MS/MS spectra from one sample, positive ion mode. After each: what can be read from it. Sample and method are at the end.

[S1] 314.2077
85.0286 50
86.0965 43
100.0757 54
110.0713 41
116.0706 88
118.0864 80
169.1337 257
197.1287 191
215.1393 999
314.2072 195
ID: [M+H]+ of C15H27N3O4; a weak lead is Val-Pro-Val, CC(C)C(N)C(=O)N1CCCC1C(=O)NC(C(=O)O)C(C)C or something close to it. (p = 0.69). RT 121 s.
Candidates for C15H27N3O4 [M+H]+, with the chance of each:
- Val-Pro-Val, CC(C)C(N)C(=O)N1CCCC1C(=O)NC(C(=O)O)C(C)C 0.69
- not listed 0.31
Annotated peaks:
- 314.2072 C15H28N3O4+ (precursor)
- 215.1393 C10H19N2O3+
- 197.1287 C10H17N2O2+
- 169.1337 C9H17N2O+
- 118.0864 C5H12NO2+
- 116.0706 C5H10NO2+
- 110.0713 C5H8N3+
- 100.0757 C5H10NO+
- 86.0965 C5H12N+
- 85.0286 C4H5O2+

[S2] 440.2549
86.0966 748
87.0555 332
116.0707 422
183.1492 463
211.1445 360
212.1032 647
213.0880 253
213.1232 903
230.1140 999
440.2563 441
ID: Ranked ion formulas (unconfirmed): C25H34N3O4+ 0.67. If right, neutral C25H33N3O4, [M+H]+. Assuming C25H34N3O4+: fragments: 230.1140 C9H16N3O4+, 213.1232 C10H17N2O3+, 213.0880 C9H13N2O4+, 212.1032 C9H14N3O3+, 211.1445 C11H19N2O2+, 183.1492 C10H19N2O+, 116.0707 C5H10NO2+, 87.0555 C3H7N2O+, 86.0966 C5H12N+. RT 122 s.

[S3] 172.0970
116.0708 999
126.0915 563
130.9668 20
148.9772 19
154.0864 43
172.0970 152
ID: [M+H]+ of C8H13NO3, probably 1-propanoylproline, CCC(=O)N1CCCC1C(=O)O. Likely class: Carboxylic acids and derivatives. (p = 0.75). RT 123 s.
Candidates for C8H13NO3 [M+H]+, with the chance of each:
- 1-propanoylproline, CCC(=O)N1CCCC1C(=O)O 0.75
- not listed 0.25
Annotated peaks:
- 172.0970 C8H14NO3+ (precursor)
- 154.0864 C8H12NO2+
- 126.0915 C7H12NO+
- 116.0708 C5H10NO2+ from *N1CCCC1C(=O)O

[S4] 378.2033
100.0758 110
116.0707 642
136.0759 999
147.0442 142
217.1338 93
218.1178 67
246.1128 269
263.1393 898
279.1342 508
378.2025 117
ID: [M+H]+ of C19H27N3O5; a weak lead is Val-Tyr-Pro, CC(C)C(N)C(=O)NC(Cc1ccc(O)cc1)C(=O)N1CCCC1C(=O)O or something close to it. (p = 0.52). RT 124 s.
Candidates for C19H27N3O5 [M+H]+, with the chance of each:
- Val-Tyr-Pro, CC(C)C(N)C(=O)NC(Cc1ccc(O)cc1)C(=O)N1CCCC1C(=O)O 0.13
- NCCCCC(=O)NC(Cc1ccc(O)cc1)C(=O)N1CCCC1C(=O)O (in silico) 0.11
- Tyr-Val-Pro, CC(C)C(NC(=O)C(N)Cc1ccc(O)cc1)C(=O)N1CCCC1C(=O)O 0.07
- not listed 0.69
Annotated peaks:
- 378.2025 C19H28N3O5+ (precursor)
- 279.1342 C14H19N2O4+
- 263.1393 C14H19N2O3+
- 246.1128 C14H16NO3+
- 218.1178 C13H16NO2+
- 217.1338 C13H17N2O+
- 147.0442 C9H7O2+
- 136.0759 C8H10NO+
- 116.0707 C5H10NO2+
- 100.0758 C5H10NO+

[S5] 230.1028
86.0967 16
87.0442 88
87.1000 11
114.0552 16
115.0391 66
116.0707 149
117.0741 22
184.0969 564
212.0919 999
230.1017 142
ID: [M+H]+ of C10H15NO5, probably 1-(4-carboxybutanoyl)pyrrolidine-2-carboxylic acid, O=C(O)CCCC(=O)N1CCCC1C(=O)O. Likely class: Carboxylic acids and derivatives. (p = 0.72). RT 124 s.
Candidates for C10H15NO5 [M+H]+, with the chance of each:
- 1-(4-carboxybutanoyl)pyrrolidine-2-carboxylic acid, O=C(O)CCCC(=O)N1CCCC1C(=O)O 0.72
- 1-[(3R)-3-carboxybutanoyl]pyrrolidine-2-carboxylic acid, CC(CC(=O)N1CCCC1C(=O)O)C(=O)O 0.03
- not listed 0.25
Annotated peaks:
- 230.1017 C10H16NO5+ (precursor)
- 212.0919 C10H14NO4+
- 184.0969 C9H14NO3+
- 116.0707 C5H10NO2+ from *N1CCCC1C(=O)O
- 115.0391 C5H7O3+ from *C(=O)CCCC(=O)O
- 87.0442 C4H7O2+ from *CCCC(=O)O

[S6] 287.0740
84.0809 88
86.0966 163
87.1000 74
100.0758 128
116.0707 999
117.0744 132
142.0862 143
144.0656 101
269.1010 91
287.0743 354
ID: By mass alone: 144.0656 C6H10NO3+, 116.0707 C5H10NO2+, 100.0758 C5H10NO+, 86.0966 C5H12N+, 84.0809 C5H10N+. Often a marker: 86.0966 (leucine or isoleucine immonium); isomers are possible. RT 124 s.

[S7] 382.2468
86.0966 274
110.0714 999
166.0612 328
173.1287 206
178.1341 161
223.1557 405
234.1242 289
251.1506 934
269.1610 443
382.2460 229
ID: [M+H]+ of C18H31N5O4; a weak lead is CCC(C)C(N)C(=O)NC(Cc1cnc[nH]1)C(=O)NC(CC(C)C)C(=O)O or something close to it. Likely class: Polypeptides. (p = 0.52). RT 125 s.
Annotated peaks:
- 382.2460 C18H32N5O4+ (precursor)
- 269.1610 C12H21N4O3+
- 251.1506 C12H19N4O2+
- 234.1242 C12H16N3O2+
- 223.1557 C11H19N4O+
- 178.1341 C10H16N3+
- 173.1287 C8H17N2O2+
- 166.0612 C7H8N3O2+
- 110.0714 C5H8N3+
- 86.0966 C5H12N+

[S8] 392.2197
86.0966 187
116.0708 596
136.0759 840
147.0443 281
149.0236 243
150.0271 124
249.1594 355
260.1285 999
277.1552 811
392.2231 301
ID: [M+H]+ of C20H29N3O5; a weak lead is Leu-Tyr-Pro, CC(C)CC(N)C(=O)NC(Cc1ccc(O)cc1)C(=O)N1CCCC1C(=O)O or something close to it. (p = 0.51). RT 125 s.
Candidates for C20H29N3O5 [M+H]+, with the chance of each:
- Leu-Tyr-Pro, CC(C)CC(N)C(=O)NC(Cc1ccc(O)cc1)C(=O)N1CCCC1C(=O)O 0.08
- Ile-Tyr-Pro, CCC(C)C(N)C(=O)NC(Cc1ccc(O)cc1)C(=O)N1CCCC1C(=O)O 0.05
- Tyr-Ile-Pro, CCC(C)C(NC(=O)C(N)Cc1ccc(O)cc1)C(=O)N1CCCC1C(=O)O 0.04
- Tyr-Leu-Pro, CC(C)CC(NC(=O)C(N)Cc1ccc(O)cc1)C(=O)N1CCCC1C(=O)O 0.04
- NCCCCCC(=O)NC(Cc1ccc(O)cc1)C(=O)N1CCCC1C(=O)O (in silico) 0.03
- not listed 0.76
Annotated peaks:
- 392.2231 C20H30N3O5+ (precursor)
- 277.1552 C15H21N2O3+
- 260.1285 C15H18NO3+
- 249.1594 C14H21N2O2+
- 149.0236 C8H5O3+
- 147.0443 C9H7O2+
- 136.0759 C8H10NO+
- 116.0708 C5H10NO2+
- 86.0966 C5H12N+

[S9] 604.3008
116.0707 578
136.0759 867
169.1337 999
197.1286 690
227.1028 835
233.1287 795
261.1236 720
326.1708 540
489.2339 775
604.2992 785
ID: Likely beta-casochemotide-1, CC(C)C(NC(=O)C1CCCN1C(=O)C(N)Cc1ccc(O)cc1)C(=O)NC(CCC(=O)O)C(=O)N1CCCC1C(=O)O or a close isomer (C29H41N5O9, [M+H]+). Likely class: Polypeptides. (p = 0.78). RT 126 s.
Candidates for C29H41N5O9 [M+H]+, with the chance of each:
- beta-casochemotide-1, CC(C)C(NC(=O)C1CCCN1C(=O)C(N)Cc1ccc(O)cc1)C(=O)NC(CCC(=O)O)C(=O)N1CCCC1C(=O)O 0.78
- not listed 0.22
Annotated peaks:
- 604.2992 C29H42N5O9+ (precursor)
- 489.2339 C24H33N4O7+
- 326.1708 C15H24N3O5+
- 261.1236 C14H17N2O3+
- 233.1287 C13H17N2O2+
- 227.1028 C10H15N2O4+
- 197.1286 C10H17N2O2+
- 169.1337 C9H17N2O+
- 136.0759 C8H10NO+
- 116.0707 C5H10NO2+

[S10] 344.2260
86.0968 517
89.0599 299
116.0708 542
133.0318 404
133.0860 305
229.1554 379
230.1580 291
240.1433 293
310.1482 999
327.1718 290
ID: By mass alone: 133.0860 C6H13O3+, 116.0708 C5H10NO2+, 89.0599 C4H9O2+, 86.0968 C5H12N+. Often a marker: 133.0860 (polyethylene glycol unit), 89.0599 (polyethylene glycol unit), 86.0968 (leucine or isoleucine immonium); isomers are possible. RT 127 s.

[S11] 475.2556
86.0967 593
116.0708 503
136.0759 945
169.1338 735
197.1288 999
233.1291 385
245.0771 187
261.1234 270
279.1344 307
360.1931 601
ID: Likely formula C24H34N4O6 ([M+H]+, ion C24H35N4O6+). A better scan would help confirm this. (p = 0.91). RT 128 s.
Candidates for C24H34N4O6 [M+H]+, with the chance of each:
- CC(C)C(N)C(=O)N1CCCC1C(=O)NC(Cc1ccc(O)cc1)C(=O)N1CCCC1C(=O)O (in silico) 0.14
- not listed 0.86
Annotated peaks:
- 360.1931 C19H26N3O4+
- 279.1344 C14H19N2O4+
- 261.1234 C14H17N2O3+
- 245.0771 C9H13N2O6+
- 233.1291 C13H17N2O2+
- 197.1288 C10H17N2O2+
- 169.1338 C9H17N2O+
- 136.0759 C8H10NO+
- 116.0708 C5H10NO2+
- 86.0967 C5H12N+

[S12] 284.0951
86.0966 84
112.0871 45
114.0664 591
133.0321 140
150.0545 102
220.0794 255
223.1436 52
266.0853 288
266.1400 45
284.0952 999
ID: Mass differences fit H2O to 266.0853, CH2O2 + H2O to 220.0794. By mass alone: 114.0664 C4H8N3O+, 86.0966 C5H12N+. RT 128 s.

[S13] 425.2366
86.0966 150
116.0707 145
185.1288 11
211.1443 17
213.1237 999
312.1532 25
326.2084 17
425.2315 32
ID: Possibly a dimer of the ion at 213.1237. By mass alone: 116.0707 C5H10NO2+, 86.0966 C5H12N+. Often a marker: 86.0966 (leucine or isoleucine immonium); isomers are possible. RT 129 s.

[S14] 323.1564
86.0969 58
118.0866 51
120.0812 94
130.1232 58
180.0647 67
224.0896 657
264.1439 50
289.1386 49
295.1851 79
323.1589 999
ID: By mass alone: 130.1232 C7H16NO+, 120.0812 C8H10N+, 118.0866 C5H12NO2+, 86.0969 C5H12N+. RT 130 s.

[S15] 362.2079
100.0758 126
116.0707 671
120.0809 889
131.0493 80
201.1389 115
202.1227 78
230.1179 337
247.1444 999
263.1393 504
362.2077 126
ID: [M+H]+ of C19H27N3O4; a weak lead is Val-Phe-Pro, CC(C)C(N)C(=O)NC(Cc1ccccc1)C(=O)N1CCCC1C(=O)O or something close to it. Likely class: Carboxylic acids and derivatives. (p = 0.52). RT 131 s.
Annotated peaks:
- 362.2077 C19H28N3O4+ (precursor)
- 263.1393 C14H19N2O3+
- 247.1444 C14H19N2O2+
- 230.1179 C14H16NO2+
- 202.1227 C13H16NO+
- 201.1389 C13H17N2+
- 131.0493 C9H7O+
- 120.0809 C8H10N+
- 116.0707 C5H10NO2+
- 100.0758 C5H10NO+

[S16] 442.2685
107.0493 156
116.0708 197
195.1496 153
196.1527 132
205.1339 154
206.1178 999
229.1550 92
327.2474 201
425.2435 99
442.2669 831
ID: Ranked ion formulas (unconfirmed): C25H36N3O4+ 0.33; C23H37N3NaO4+ 0.15. By mass alone: 116.0708 C5H10NO2+, 107.0493 C7H7O+. RT 132 s.

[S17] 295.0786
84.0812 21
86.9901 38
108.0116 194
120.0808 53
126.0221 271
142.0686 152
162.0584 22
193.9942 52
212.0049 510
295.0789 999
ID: Likely formula C10H18N2O4S2 ([M+H]+, ion C10H19N2O4S2+). Likely class: Carboxylic acids and derivatives. (p = 0.78). RT 133 s.
Candidates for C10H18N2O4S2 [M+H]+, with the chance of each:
- CCC(C)C1=NC(C(=O)NCCS(=O)(=O)O)CS1 0.48
- not listed 0.52
Annotated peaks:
- 295.0789 C10H19N2O4S2+ (precursor)
- 212.0049 C5H10NO4S2+
- 193.9942 C5H8NO3S2+
- 162.0584 C6H12NO2S+
- 142.0686 C7H12NS+
- 126.0221 C2H8NO3S+
- 120.0808 C8H10N+
- 108.0116 C2H6NO2S+
- 86.9901 C3H3OS+
- 84.0812 C5H10N+

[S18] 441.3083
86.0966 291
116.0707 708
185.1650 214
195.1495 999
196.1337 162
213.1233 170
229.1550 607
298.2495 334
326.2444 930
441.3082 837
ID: Likely formula C22H40N4O5 ([M+H]+, ion C22H41N4O5+). (p = 0.75). RT 133 s.
Annotated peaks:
- 441.3082 C22H41N4O5+ (precursor)
- 326.2444 C17H32N3O3+
- 298.2495 C16H32N3O2+
- 229.1550 C11H21N2O3+
- 213.1233 C10H17N2O3+
- 196.1337 C11H18NO2+
- 195.1495 C11H19N2O+
- 185.1650 C10H21N2O+
- 116.0707 C5H10NO2+
- 86.0966 C5H12N+

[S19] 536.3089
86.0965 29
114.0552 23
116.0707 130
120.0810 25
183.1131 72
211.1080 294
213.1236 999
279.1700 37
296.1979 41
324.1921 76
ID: Ion formula probably C26H42N5O7+. This ion alone may not settle the call. (p = 0.71). RT 134 s.
Annotated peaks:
- 324.1921 C16H26N3O4+
- 296.1979 C15H26N3O3+
- 213.1236 C10H17N2O3+
- 211.1080 C10H15N2O3+
- 183.1131 C9H15N2O2+
- 116.0707 C5H10NO2+

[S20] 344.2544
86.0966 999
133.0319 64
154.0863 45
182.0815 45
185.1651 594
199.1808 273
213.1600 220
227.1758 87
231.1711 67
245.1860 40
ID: [M+H]+ of C17H33N3O4; a weak lead is Val-Leu-Ile, CCC(C)C(NC(=O)C(CC(C)C)NC(=O)C(N)C(C)C)C(=O)O or something close to it. Likely class: Polypeptides. (p = 0.51). RT 134 s.
Annotated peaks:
- 231.1711 C11H23N2O3+
- 227.1758 C12H23N2O2+
- 213.1600 C11H21N2O2+
- 199.1808 C11H23N2O+
- 185.1651 C10H21N2O+
- 182.0815 C9H12NO3+
- 154.0863 C8H12NO2+
- 86.0966 C5H12N+

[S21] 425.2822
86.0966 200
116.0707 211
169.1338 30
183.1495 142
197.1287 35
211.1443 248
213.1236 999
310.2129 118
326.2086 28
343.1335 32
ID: Ranked ion formulas (unconfirmed): C26H37N2O3+ 0.17. By mass alone: 116.0707 C5H10NO2+, 86.0966 C5H12N+. Often a marker: 86.0966 (leucine or isoleucine immonium); isomers are possible. RT 134 s.

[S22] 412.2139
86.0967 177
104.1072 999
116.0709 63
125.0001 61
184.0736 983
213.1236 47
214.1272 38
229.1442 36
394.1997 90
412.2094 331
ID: By mass alone: 116.0709 C5H10NO2+, 104.1072 C5H14NO+, 86.0967 C5H12N+. Often a marker: 104.1072 (choline); isomers are possible. RT 135 s.

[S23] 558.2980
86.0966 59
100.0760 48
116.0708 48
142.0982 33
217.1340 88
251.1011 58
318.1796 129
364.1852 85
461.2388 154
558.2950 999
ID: Ranked ion formulas (unconfirmed): C23H49N3O8PS+ 0.10. By mass alone: 116.0708 C5H10NO2+, 100.0760 C5H10NO+, 86.0966 C5H12N+. Often a marker: 86.0966 (leucine or isoleucine immonium); isomers are possible. RT 135 s.

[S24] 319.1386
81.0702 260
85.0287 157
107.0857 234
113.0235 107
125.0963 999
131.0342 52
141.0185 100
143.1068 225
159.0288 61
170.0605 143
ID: Composition C14H23O8+; not identified further. A better scan would help confirm this. (p = 0.96). RT 135 s.
Annotated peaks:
- 159.0288 C6H7O5+
- 143.1068 C8H15O2+
- 141.0185 C6H5O4+
- 131.0342 C5H7O4+
- 125.0963 C8H13O+
- 113.0235 C5H5O3+
- 107.0857 C8H11+
- 85.0287 C4H5O2+
- 81.0702 C6H9+

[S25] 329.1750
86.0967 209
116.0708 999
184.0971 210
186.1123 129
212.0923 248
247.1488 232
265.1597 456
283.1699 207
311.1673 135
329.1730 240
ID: Mass differences fit CH2O2 to 283.1699, CH2O2 + H2O to 265.1597. By mass alone: 116.0708 C5H10NO2+, 86.0967 C5H12N+. Often a marker: 86.0967 (leucine or isoleucine immonium); isomers are possible. RT 137 s.

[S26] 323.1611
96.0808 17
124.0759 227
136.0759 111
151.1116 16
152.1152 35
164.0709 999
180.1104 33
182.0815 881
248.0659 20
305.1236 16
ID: Ion formula probably C16H23N2O5+. (p = 0.51). RT 138 s.
Annotated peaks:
- 182.0815 C9H12NO3+
- 164.0709 C9H10NO2+
- 136.0759 C8H10NO+
- 124.0759 C7H10NO+

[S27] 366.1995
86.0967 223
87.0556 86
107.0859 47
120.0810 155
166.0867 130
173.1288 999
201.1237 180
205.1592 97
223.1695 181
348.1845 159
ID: By mass alone: 173.1288 C8H17N2O2+, 120.0810 C8H10N+, 87.0556 C3H7N2O+, 86.0967 C5H12N+. Often a marker: 120.0810 (phenylalanine immonium), 86.0967 (leucine or isoleucine immonium); isomers are possible. RT 138 s.

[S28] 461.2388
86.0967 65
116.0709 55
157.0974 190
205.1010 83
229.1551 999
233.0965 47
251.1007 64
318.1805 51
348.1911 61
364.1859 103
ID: Likely formula C21H34N4O6 ([M+Na]+, ion C21H34N4NaO6+). (p = 0.74). RT 139 s.
Annotated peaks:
- 251.1007 C10H16N2NaO4+
- 233.0965 C17H13O+
- 229.1551 C11H21N2O3+
- 205.1010 C16H13+
- 157.0974 C7H13N2O2+
- 116.0709 C5H10NO2+
- 86.0967 C5H12N+

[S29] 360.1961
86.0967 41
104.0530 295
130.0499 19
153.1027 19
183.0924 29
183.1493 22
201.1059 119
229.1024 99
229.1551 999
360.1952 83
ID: [M+H]+ of C16H29N3O4S; a weak lead is Met-Pro-Ile, CCC(C)C(NC(=O)C1CCCN1C(=O)C(N)CCSC)C(=O)O or something close to it. (p = 0.52). RT 141 s.
Candidates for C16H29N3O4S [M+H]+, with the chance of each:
- Met-Pro-Ile, CCC(C)C(NC(=O)C1CCCN1C(=O)C(N)CCSC)C(=O)O 0.22
- Met-Pro-Leu, CSCCC(N)C(=O)N1CCCC1C(=O)NC(CC(C)C)C(=O)O 0.17
- not listed 0.61
Annotated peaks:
- 360.1952 C16H30N3O4S+ (precursor)
- 229.1551 C11H21N2O3+
- 201.1059 C9H17N2OS+
- 104.0530 C4H10NS+
- 86.0967 C5H12N+

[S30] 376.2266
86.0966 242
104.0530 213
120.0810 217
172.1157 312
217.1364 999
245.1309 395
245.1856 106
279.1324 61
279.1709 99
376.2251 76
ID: Likely formula C17H33N3O4S ([M+H]+, ion C17H34N3O4S+). A better scan would help confirm this. (p = 0.81). RT 142 s.
Annotated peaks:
- 376.2251 C17H34N3O4S+ (precursor)
- 279.1709 C15H23N2O3+
- 245.1856 C12H25N2O3+
- 217.1364 C10H21N2OS+
- 172.1157 C9H18NS+
- 120.0810 C8H10N+
- 104.0530 C4H10NS+
- 86.0966 C5H12N+

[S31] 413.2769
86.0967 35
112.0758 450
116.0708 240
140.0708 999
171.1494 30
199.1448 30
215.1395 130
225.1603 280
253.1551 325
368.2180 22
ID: Likely formula C20H36N4O5 ([M+H]+, ion C20H37N4O5+). A better scan would help confirm this. (p = 0.78). RT 142 s.
Annotated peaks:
- 253.1551 C13H21N2O3+
- 225.1603 C12H21N2O2+
- 215.1395 C10H19N2O3+
- 140.0708 C7H10NO2+
- 116.0708 C5H10NO2+
- 112.0758 C6H10NO+

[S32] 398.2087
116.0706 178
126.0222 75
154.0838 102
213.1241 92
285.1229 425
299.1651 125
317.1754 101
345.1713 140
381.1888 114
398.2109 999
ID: Ion formula probably C17H33N3NaO4S+. This ion alone may not settle the call. (p = 0.59). RT 142 s.
Annotated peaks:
- 398.2109 C17H33N3NaO4S+ (precursor)
- 317.1754 C14H30NaO4S+
- 299.1651 C14H28NaO3S+
- 213.1241 C10H17N2O3+
- 154.0838 C6H13NNaO2+
- 126.0222 C2H8NO3S+
- 116.0706 C5H10NO2+

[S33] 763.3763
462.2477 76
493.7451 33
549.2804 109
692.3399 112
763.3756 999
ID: Ion formula probably C36H52N8NaO9+. (p = 0.81). RT 143 s.

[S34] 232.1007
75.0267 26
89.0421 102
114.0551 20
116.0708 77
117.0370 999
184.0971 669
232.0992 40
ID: [M+H]+ of C10H17NO3S, probably 1-(4-methylsulfanylbutanoyl)pyrrolidine-2-carboxylic acid, CSCCCC(=O)N1CCCC1C(=O)O. Likely class: Carboxylic acids and derivatives. (p = 0.79). RT 145 s.
Candidates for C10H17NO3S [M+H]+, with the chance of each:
- 1-(4-methylsulfanylbutanoyl)pyrrolidine-2-carboxylic acid, CSCCCC(=O)N1CCCC1C(=O)O 0.79
- not listed 0.21
Annotated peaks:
- 232.0992 C10H18NO3S+ (precursor)
- 184.0971 C9H14NO3+
- 117.0370 C5H9OS+ from *C(=O)CCCSC
- 116.0708 C5H10NO2+ from *N1CCCC1C(=O)O
- 89.0421 C4H9S+ from *CCCSC

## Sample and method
Organism or sample type: Mus musculus
Instrument: Q Exactive
Material: feces
Dataset: IHCair BSH mouse fecal QE
